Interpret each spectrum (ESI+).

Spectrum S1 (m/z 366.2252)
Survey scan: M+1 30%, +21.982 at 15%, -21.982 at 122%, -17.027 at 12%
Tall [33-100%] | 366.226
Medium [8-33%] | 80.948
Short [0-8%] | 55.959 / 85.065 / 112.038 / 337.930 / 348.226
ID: Ion formula C18H33NNaO5+; adduct and structure open. Another ion of the same compound would help confirm this. Elutes at 803 s. Energy setting: 32.

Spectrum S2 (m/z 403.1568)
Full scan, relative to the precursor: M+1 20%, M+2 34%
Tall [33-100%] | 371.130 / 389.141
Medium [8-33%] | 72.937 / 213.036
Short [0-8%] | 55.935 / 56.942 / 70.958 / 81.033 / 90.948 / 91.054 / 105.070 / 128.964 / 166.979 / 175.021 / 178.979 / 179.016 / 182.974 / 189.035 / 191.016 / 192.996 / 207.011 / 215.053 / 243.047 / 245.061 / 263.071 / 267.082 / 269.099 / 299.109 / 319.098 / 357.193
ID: Ranked ion formulas (unconfirmed): C16H28N4O4PS+ (83% of fragment height). Neutral losses: CH4O to 371.130. Elutes at 775 s. Energy setting: 32.

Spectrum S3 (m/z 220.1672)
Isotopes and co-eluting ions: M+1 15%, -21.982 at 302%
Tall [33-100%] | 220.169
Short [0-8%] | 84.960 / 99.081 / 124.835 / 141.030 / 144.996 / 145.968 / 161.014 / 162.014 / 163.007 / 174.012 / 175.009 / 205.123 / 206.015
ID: Ion formula C12H23NNaO+; adduct and structure open. Another ion of the same compound would help confirm this. Elutes at 804 s. Energy setting: 32.

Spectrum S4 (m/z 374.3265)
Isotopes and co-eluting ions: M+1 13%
Tall [33-100%] | 255.232 [C16H31O2+ loss of C5H13NO2]
Medium [8-33%] | 374.330 [C21H44NO4+ precursor]
Short [0-8%] | 255.169
ID: [M]+ of C21H44NO4; a weak lead is bis(2-hydroxyethyl)-methyl-(2-tetradecanoyloxyethyl)azanium, CCCCCCCCCCCCCC(=O)OCC[N+](C)(CCO)CCO or something close to it. (p = 0.58). Elutes at 810 s. Energy setting: 32.
Candidates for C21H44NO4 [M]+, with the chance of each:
- bis(2-hydroxyethyl)-methyl-(2-tetradecanoyloxyethyl)azanium, CCCCCCCCCCCCCC(=O)OCC[N+](C)(CCO)CCO, p=58%
- something else, p=42%

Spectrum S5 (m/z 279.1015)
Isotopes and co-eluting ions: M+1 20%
Tall [33-100%] | 167.086 [C13H11+ loss of C5H4O3] / 195.080 [C14H11O+ loss of C4H4O2] / 223.075 [C15H11O2+ loss of C3H4O] / 251.070 [C16H11O3+ loss of C2H4]
Medium [8-33%] | 149.023 [C8H5O3+ loss of C10H10] / 233.062 / 235.013
Short [0-8%] | 57.070 / 67.054 / 69.071 / 80.948 / 81.070 / 83.086 / 84.960 / 95.086 / 127.113 / 135.118 / 145.030 / 153.071 / 178.079 / 179.088 / 186.990 / 190.875 / 194.074 / 202.985 / 205.002 / 205.067 / 208.883 / 215.062 / 217.004 / 232.927 / 236.880 / 247.012 / 250.851 / 251.011 / 265.024
ID: C18H15O3+; most likely C18H14O3 as [M+H]+. No structure assigned. (p = 0.81). Elutes at 812 s. Energy setting: 32.
Candidates, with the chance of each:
- 2-ethoxy-3-phenylnaphthalene-1,4-dione, CCOC1=C(c2ccccc2)C(=O)c2ccccc2C1=O as [M+H]+, p=49%
- 2-ethoxy-6-phenylnaphthalene-1,4-dione, CCOC1=CC(=O)c2cc(-c3ccccc3)ccc2C1=O as [M+H]+, p=7%
- ethyl 2-[3-(2-hydroxyphenyl)prop-2-enoyl]benzoate, CCOC(=O)c1ccccc1C(=O)C=Cc1ccccc1O as [M+H-H2O]+, p=4%
- CCOC1=C(c2ccccc2)C(=O)C(=O)c2ccccc21 as [M+H]+ (in silico), p=3%
- something else, p=37%

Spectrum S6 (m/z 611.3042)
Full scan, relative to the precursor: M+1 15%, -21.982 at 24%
Tall [33-100%] | 611.305 [C29H48NaO12+ precursor]
Medium [8-33%] | 211.093 / 423.197 / 437.215 [C21H34NaO8+ loss of C8H14O4]
Short [0-8%] | 67.918 / 83.085 [C6H11+] / 97.101 [C7H13+] / 100.943 / 111.081 [C7H11O+] / 125.096 [C8H13O+] / 157.087 [C8H13O3+] / 171.102 [C9H15O3+] / 184.073 / 197.078 [C8H14NaO4+] / 213.112 [C11H17O4+] / 227.128 [C12H19O4+] / 553.584
ID: Ion formula C29H48NaO12+; adduct and structure open. Likely class: Glycerolipids. (p = 0.98). Elutes at 809 s. Energy setting: 32.

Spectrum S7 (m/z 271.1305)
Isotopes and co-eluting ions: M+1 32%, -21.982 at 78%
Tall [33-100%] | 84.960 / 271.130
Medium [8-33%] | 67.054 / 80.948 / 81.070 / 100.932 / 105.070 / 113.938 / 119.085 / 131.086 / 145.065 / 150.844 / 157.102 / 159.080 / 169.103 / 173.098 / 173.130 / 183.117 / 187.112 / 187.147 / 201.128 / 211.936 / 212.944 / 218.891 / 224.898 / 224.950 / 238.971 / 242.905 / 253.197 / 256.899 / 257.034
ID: Ion formula probably C15H20NaO3+. Elutes at 772 s. Energy setting: 32.

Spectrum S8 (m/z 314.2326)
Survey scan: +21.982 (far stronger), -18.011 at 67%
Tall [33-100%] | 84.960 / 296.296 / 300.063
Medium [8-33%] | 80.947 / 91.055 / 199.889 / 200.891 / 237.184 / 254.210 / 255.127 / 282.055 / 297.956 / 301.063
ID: Ion formula probably C17H32NO4+. Another ion of the same compound would help confirm this. Some main peaks are unassigned, so the spectrum may be mixed. Elutes at 833 s. Energy setting: 32.

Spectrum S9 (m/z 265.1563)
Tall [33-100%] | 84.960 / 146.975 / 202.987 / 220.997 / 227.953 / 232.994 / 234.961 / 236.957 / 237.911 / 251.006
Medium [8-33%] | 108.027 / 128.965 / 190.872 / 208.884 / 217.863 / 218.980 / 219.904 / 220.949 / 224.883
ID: Ion formula probably C14H26KO2+. Another ion of the same compound would help confirm this. The spectrum may be mixed. Elutes at 814 s. Energy setting: 32.

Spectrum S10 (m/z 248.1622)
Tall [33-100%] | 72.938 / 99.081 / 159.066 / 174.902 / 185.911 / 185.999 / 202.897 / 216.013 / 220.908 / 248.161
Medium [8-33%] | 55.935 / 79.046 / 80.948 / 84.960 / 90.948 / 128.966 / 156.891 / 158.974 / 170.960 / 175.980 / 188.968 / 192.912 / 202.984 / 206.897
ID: Fragments with one fitting formula: 159.066 C8H7N4+, 99.081 C6H11O+. The spectrum may be mixed. Elutes at 766 s. Energy setting: 32.

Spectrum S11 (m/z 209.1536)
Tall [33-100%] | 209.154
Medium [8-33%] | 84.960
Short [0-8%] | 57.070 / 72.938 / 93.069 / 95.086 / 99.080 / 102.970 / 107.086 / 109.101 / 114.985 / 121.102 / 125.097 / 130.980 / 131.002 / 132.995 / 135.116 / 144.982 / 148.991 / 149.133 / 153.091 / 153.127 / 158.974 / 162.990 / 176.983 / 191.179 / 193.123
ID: C13H21O2+; most likely C13H20O2 as [M+H]+. No structure assigned. The spectrum may be mixed. Elutes at 816 s. Energy setting: 32.

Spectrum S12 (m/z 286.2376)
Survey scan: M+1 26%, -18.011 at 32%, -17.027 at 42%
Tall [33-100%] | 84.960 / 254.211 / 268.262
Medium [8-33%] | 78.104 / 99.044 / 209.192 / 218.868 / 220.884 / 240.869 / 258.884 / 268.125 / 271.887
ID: Ion formula probably C16H32NO3+. Some main peaks are unassigned, so the spectrum may be mixed. Elutes at 790 s. Energy setting: 32.

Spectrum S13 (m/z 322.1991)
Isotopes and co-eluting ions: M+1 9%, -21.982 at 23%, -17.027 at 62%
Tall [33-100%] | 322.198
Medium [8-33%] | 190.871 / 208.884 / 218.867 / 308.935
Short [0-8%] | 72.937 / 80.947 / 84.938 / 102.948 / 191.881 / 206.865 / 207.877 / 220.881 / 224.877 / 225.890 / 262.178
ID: Ion formula probably C16H29NNaO4+. Another ion of the same compound would help confirm this. Elutes at 798 s. Energy setting: 32.

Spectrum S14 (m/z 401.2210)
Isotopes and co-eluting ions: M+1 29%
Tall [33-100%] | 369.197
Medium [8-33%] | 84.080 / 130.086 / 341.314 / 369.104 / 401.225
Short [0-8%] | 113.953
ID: Fragments with one fitting formula: 130.086 C6H12NO2+, 84.080 C5H10N+. Elutes at 800 s. Energy setting: 32.

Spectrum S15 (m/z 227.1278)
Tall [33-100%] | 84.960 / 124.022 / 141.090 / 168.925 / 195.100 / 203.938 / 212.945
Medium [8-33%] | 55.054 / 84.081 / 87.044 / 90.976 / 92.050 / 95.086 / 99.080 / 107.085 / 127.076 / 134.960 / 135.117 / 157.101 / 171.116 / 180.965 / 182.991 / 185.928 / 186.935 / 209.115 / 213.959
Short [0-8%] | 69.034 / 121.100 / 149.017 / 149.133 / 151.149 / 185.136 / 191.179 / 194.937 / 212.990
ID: Ion formula C12H19O4+; adduct and structure open. This scan alone may not settle the call. The spectrum may be mixed. Elutes at 768 s. Energy setting: 32.

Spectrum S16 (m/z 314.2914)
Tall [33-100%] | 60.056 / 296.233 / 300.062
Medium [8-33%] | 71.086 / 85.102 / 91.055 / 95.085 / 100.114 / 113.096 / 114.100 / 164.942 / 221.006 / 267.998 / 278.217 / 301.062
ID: Fragments with one fitting formula: 113.096 C7H13O+, 91.055 C7H7+, 85.102 C6H13+. Commonly read as 91.055 (benzyl or tropylium), though other structures fit. The spectrum may be mixed. Elutes at 800 s. Energy setting: 32.

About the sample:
Instrument: Thermo Q Exactive HF-X Orbitrap
This injection: run type: pooled QC; material: Seminal plasma; chromatography: Reversed phase; Acquity UPLC HSS T3 C18 (100 x 2.1mm, 1.8um)
Dataset: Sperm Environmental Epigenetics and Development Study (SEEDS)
